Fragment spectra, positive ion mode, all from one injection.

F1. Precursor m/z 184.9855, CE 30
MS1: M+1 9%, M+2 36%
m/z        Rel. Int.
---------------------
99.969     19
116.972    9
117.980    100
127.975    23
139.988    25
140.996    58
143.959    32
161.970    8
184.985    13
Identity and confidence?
Reads as inorganic or metal-containing ion. (p = 0.80). RT = 430 s

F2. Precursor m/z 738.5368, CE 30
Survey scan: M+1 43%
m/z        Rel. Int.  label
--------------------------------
81.070     11         C6H9+
87.044     6          C4H7O2+
89.060     37         C4H9O2+
95.086     12         C7H11+
109.101    7          C8H13+
133.086    22         C6H13O3+
307.263    100        C20H35O2+
311.294    6          C20H39O2+
313.273    5          C19H37O3+
433.233    17
Identity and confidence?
Tentatively CCCCCC=CCC=CCCCCCCCC(=O)OCCOCCOCCOCCOCCOCCOCCOCCOCCOCCO or a related isomer (C38H72O12, [M+NH4]+). (p = 0.63). RT = 433 s.
Structure candidates for C38H72O12 [M+NH4]+, most likely first: CCCCCC=CCC=CCCCCCCCC(=O)OCCOCCOCCOCCOCCOCCOCCOCCOCCOCCO 63%; not listed 37%

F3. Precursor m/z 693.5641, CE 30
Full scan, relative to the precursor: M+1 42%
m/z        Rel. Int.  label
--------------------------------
77.064     5
89.060     1
115.037    1          C3H8NaO3+
307.263    2          C20H35O2+
353.266    5          C19H38NaO4+
363.287    1          C21H40NaO3+
693.563    100        C40H78NaO7+ (precursor)
What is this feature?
Tentative composition C40H78NaO7+. (p = 0.60). RT = 427 s

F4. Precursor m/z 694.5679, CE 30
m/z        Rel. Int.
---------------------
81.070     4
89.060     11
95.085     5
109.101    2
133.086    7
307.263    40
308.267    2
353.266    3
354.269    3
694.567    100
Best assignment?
Tentative composition C40H78NaO7+. What was isolated is the M+1 isotope of that ion. (p = 0.74) The spectrum may be mixed. RT = 432 s

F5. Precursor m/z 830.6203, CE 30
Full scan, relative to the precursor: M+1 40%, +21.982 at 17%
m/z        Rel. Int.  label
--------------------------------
89.060     16         C4H9O2+
133.086    10         C6H13O3+
311.294    100        C20H39O2+
Which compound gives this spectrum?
Likely CCCCCCCCCCCCCCCCCC(=O)OCCOCCOCCOCCOCCOCCOCCOCCOCCOCCOCCOCCO or a close isomer (C42H84O14, [M+NH4]+). Likely class: Fatty Acyls. (p = 0.73). RT = 431 s.
Structure candidates for C42H84O14 [M+NH4]+, most likely first: CCCCCCCCCCCCCCCCCC(=O)OCCOCCOCCOCCOCCOCCOCCOCCOCCOCCOCCOCCO 73%; not listed 27%

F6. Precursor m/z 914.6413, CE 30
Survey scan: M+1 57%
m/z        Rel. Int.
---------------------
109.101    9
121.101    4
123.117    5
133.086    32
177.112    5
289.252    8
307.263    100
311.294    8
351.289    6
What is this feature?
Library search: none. No confident formula. Low-mass fragments fit 133.086 C6H13O3+, 109.101 C8H13+. Possible markers: 133.086 (polyethylene glycol unit). RT = 426 s

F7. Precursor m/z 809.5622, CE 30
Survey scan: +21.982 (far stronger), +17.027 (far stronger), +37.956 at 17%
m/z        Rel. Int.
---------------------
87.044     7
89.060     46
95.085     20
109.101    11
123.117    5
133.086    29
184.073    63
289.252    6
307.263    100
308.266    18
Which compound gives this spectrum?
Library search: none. No confident formula. Low-mass fragments fit 133.086 C6H13O3+, 123.117 C9H15+, 109.101 C8H13+, 95.085 C7H11+, 89.060 C4H9O2+, 87.044 C4H7O2+. Possible markers: 133.086 (polyethylene glycol unit), 89.060 (polyethylene glycol unit). RT = 427 s

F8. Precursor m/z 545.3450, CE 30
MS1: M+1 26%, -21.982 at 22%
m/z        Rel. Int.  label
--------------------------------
81.070     1          C6H9+
95.086     1          C7H11+
307.264    1          C20H35O2+
545.342    100        C30H50NaO7+ (precursor)
Which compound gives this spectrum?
[M+Na]+ of C30H50O7; best candidate, uncertain: CC(C)C1=CC2=CCC3C(C)(C(=O)OCCOCCOCCOCCOCCO)CCCC3(C)C2CC1. This ion alone may not settle the call. (p = 0.64). RT = 432 s

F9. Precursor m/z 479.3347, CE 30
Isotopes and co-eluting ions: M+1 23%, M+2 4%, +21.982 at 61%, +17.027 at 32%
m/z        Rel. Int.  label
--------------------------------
89.060     1
97.101     1          C7H13+
109.101    1          C8H13+
111.117    1          C8H15+
161.132    1          C12H17+
257.226    3          C19H29+
329.249    1
479.334    100        C26H48NaO6+ (precursor)
Annotation?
Ion C26H48NaO6+, likely [M+Na]+ of C26H48O6; structure open. Likely class: Fatty Acyls. This ion alone may not settle the call. (p = 0.85). RT = 434 s

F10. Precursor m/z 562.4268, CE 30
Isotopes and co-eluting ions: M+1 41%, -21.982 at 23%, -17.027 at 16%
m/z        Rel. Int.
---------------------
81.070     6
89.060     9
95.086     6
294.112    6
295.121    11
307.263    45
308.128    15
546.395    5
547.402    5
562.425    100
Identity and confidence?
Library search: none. Candidate ion formulas, none certain: C37H56NO3+ 0.40. Low-mass fragments fit 95.086 C7H11+, 89.060 C4H9O2+, 81.070 C6H9+. Possible markers: 89.060 (polyethylene glycol unit). RT = 429 s

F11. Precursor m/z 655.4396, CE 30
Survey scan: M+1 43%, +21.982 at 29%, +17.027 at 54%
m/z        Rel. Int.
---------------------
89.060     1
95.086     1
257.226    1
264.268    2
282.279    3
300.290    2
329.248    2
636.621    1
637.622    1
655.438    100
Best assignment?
Ion formula C34H64NaO10+; adduct and structure open. This ion alone may not settle the call. RT = 434 s

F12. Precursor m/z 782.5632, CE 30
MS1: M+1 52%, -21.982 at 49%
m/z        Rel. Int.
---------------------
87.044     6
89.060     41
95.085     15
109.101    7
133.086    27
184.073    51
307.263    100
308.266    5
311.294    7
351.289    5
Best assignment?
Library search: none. No confident formula. Low-mass fragments fit 133.086 C6H13O3+, 109.101 C8H13+, 95.085 C7H11+, 89.060 C4H9O2+, 87.044 C4H7O2+. Possible markers: 133.086 (polyethylene glycol unit), 89.060 (polyethylene glycol unit). RT = 431 s

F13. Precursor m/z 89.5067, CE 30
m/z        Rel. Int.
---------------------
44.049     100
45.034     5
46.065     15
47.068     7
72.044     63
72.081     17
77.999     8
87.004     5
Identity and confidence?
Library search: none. No confident formula. RT = 433 s

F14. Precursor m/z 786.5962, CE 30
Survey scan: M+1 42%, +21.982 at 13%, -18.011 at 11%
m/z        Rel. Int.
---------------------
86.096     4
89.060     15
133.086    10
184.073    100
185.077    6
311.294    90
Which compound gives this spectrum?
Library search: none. No confident formula. Low-mass fragments fit 133.086 C6H13O3+, 89.060 C4H9O2+. Possible markers: 89.060 (polyethylene glycol unit). RT = 434 s

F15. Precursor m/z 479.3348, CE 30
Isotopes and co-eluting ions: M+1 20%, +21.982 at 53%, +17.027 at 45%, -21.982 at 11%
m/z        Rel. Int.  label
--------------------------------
89.060     1
95.086     1          C7H11+
97.101     1          C7H13+
109.101    1          C8H13+
111.117    1          C8H15+
161.132    2          C12H17+
229.195    2          C17H25+
257.226    8          C19H29+
329.248    2
479.334    100        C26H48NaO6+ (precursor)
Identity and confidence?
Ion C26H48NaO6+, likely [M+Na]+ of C26H48O6; structure open. This ion alone may not settle the call. (p = 0.82). RT = 427 s

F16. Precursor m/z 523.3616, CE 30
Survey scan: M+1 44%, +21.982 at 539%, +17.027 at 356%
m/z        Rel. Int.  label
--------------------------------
89.060     16
95.086     10         C7H11+
97.101     12         C7H13+
133.086    12
161.132    29         C12H17+
257.226    100        C19H29+
258.230    44
329.247    31
330.251    41
523.364    14         C28H52NaO7+ (precursor)
Best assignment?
Ion C28H52NaO7+, likely [M+Na]+ of C28H52O7; structure open. Likely class: Fatty Acyls. This ion alone may not settle the call. (p = 0.80). RT = 430 s

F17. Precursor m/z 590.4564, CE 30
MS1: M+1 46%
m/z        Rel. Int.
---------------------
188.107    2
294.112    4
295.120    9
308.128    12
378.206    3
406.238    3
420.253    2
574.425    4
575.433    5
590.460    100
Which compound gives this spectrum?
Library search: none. Candidate ion formulas, none certain: C39H60NO3+ 0.82. Under C39H60NO3+: fragment formulas: 574.425 C38H56NO3+, 420.253 C27H34NO3+, 406.238 C26H32NO3+, 378.206 C24H28NO3+, 308.128 C19H18NO3+, 294.112 C18H16NO3+, 188.107 C12H14NO+. RT = 432 s

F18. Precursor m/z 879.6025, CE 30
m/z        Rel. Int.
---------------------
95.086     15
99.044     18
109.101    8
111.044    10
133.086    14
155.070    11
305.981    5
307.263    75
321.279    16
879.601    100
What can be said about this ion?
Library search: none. No confident formula. Low-mass fragments fit 155.070 C8H11O3+, 133.086 C6H13O3+, 111.044 C6H7O2+, 109.101 C8H13+, 99.044 C5H7O2+, 95.086 C7H11+. Possible markers: 133.086 (polyethylene glycol unit). RT = 432 s

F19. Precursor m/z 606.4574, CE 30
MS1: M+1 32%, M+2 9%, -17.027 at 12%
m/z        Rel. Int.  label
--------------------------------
67.054     8          C5H7+
81.070     16         C6H9+
89.060     26
95.085     17         C7H11+
109.101    8          C8H13+
133.086    14
307.263    74         C20H35O2+
308.267    100
439.203    13
495.266    30
Which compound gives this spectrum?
Ion C32H64NO9+, likely [M+NH4]+ of C32H60O9; structure open. Likely class: Fatty Acyls. A better scan would help confirm this. (p = 0.84). RT = 433 s.
Structure candidates for C32H60O9 [M+NH4]+, most likely first: CCCCCC=CCC=CCCCCCCCC(=O)OCCOCCOCCOCCOCCOCCOCCO (in silico) 15%; not listed 85%

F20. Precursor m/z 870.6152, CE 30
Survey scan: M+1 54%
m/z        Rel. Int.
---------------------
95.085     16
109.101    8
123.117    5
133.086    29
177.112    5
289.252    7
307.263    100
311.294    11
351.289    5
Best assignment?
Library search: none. No confident formula. Low-mass fragments fit 133.086 C6H13O3+, 109.101 C8H13+, 95.085 C7H11+. Possible markers: 133.086 (polyethylene glycol unit). RT = 428 s

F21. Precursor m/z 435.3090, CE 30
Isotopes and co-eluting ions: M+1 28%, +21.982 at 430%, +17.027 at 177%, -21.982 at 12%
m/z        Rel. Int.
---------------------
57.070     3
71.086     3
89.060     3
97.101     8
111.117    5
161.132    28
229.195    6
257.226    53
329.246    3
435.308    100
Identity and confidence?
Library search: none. No confident formula. Low-mass fragments fit 161.132 C12H17+, 111.117 C8H15+, 97.101 C7H13+, 89.060 C4H9O2+, 71.086 C5H11+, 57.070 C4H9+. RT = 431 s

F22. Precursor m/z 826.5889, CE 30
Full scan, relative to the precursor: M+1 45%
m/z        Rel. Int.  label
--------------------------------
87.044     7          C4H7O2+
89.060     43         C4H9O2+
95.086     16         C7H11+
109.101    9          C8H13+
133.086    27         C6H13O3+
177.112    4          C8H17O4+
289.253    7          C20H33O+
307.263    100        C20H35O2+
311.294    4          C20H39O2+
351.290    5          C22H39O3+
Which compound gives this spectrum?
Ion C42H84NO14+, likely [M+NH4]+ of C42H80O14; structure open. (p = 0.77). RT = 429 s.
Structure candidates for C42H80O14 [M+NH4]+, most likely first: CCCCCC=CCC=CCCCCCCCC(=O)OCCOCCOCCOCCOCCOCCOCCOCCOCCOCCOCCOCCO (in silico) 18%; not listed 82%

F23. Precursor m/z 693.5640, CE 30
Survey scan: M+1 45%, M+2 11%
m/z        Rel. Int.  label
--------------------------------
81.070     19         C6H9+
87.044     6          C4H7O2+
89.060     43
95.086     22         C7H11+
109.101    11         C8H13+
123.117    5          C9H15+
133.086    24
307.263    100        C20H35O2+
308.267    71
353.266    5          C19H38NaO4+
What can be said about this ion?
Tentative composition C40H78NaO7+. A better scan would help confirm this. (p = 0.75). RT = 429 s

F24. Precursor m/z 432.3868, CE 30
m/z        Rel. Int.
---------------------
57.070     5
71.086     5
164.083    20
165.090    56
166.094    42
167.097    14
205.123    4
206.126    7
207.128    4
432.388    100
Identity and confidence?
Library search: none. No confident formula. Low-mass fragments fit 71.086 C5H11+, 57.070 C4H9+. RT = 426 s

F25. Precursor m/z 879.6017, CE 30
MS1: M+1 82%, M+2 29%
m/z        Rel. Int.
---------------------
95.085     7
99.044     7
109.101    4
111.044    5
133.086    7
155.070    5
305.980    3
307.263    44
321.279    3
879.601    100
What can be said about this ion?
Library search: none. No confident formula. Low-mass fragments fit 155.070 C8H11O3+, 133.086 C6H13O3+, 111.044 C6H7O2+, 109.101 C8H13+, 99.044 C5H7O2+, 95.085 C7H11+. Possible markers: 133.086 (polyethylene glycol unit). RT = 431 s

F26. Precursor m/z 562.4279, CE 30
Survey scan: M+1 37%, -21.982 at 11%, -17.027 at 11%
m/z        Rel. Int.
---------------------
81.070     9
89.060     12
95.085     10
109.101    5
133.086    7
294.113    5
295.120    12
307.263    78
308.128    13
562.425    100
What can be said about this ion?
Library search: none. No confident formula. Low-mass fragments fit 133.086 C6H13O3+, 109.101 C8H13+, 95.085 C7H11+, 89.060 C4H9O2+, 81.070 C6H9+. Possible markers: 89.060 (polyethylene glycol unit). RT = 433 s

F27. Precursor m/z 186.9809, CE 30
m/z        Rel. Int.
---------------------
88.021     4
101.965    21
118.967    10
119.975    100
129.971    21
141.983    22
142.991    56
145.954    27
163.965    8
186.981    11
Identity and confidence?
Reads as inorganic or metal-containing ion. (p = 0.80). RT = 434 s

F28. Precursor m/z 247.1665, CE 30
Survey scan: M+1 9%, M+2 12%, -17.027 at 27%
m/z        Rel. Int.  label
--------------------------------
124.087    100        C6H10N3+
Which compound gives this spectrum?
Tentative composition C12H19N6+. (p = 0.74). RT = 434 s

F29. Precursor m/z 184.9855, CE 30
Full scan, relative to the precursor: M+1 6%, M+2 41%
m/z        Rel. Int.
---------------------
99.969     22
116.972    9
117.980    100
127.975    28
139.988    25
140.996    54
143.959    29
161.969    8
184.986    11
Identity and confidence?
Reads as inorganic or metal-containing ion. (p = 0.80). RT = 426 s

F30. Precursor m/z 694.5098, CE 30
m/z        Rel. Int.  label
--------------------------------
77.064     7
81.070     11         C6H9+
89.060     28         C4H9O2+
95.085     12         C7H11+
109.101    7          C8H13+
115.037    5
133.086    17         C6H13O3+
307.263    100        C20H35O2+
353.266    22
354.270    13
Annotation?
Ion C36H72NO11+, likely [M+NH4]+ of C36H68O11; structure open. Likely class: Fatty Acyls. A better scan would help confirm this. (p = 0.87) The spectrum may be mixed. RT = 433 s.
Structure candidates for C36H68O11 [M+NH4]+, most likely first: CCCCCC=CCC=CCCCCCCCC(=O)OCCOCCOCCOCCOCCOCCOCCOCCOCCO (in silico) 18%; not listed 82%

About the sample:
Organism: Lacticaseibacillus casei
Instrument: Thermo Orbitrap Exploris 120
Medium: MRS
Treatment: hydrogen peroxide oxidative stress
Genotype: wild type
Time: 2 hours
Material: bacterial cells
Method: positive ion mode, reversed phase
Dose: 1.5 mM
Project: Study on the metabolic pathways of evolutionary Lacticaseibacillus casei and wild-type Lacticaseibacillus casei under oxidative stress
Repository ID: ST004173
